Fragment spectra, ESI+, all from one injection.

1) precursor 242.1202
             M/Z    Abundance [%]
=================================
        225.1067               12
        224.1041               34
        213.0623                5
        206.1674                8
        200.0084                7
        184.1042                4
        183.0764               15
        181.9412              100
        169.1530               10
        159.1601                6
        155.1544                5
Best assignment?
No formula scored well. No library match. RT = 1534 s

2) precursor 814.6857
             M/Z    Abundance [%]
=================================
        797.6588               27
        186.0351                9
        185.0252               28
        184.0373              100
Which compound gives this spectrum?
A weak lead: SM 42:2;O2, C47H93N2O6P, [M+H]+. What was isolated is the M+1 isotope of that ion. (p = 0.61). RT = 1388 s

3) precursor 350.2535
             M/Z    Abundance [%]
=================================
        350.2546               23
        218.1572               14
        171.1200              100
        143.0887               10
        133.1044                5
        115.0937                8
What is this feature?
Formula candidates: C18H40NOS2+ (score 0.14, explains 80%). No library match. RT = 790 s

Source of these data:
Instrument: LTQ Velos ETD
This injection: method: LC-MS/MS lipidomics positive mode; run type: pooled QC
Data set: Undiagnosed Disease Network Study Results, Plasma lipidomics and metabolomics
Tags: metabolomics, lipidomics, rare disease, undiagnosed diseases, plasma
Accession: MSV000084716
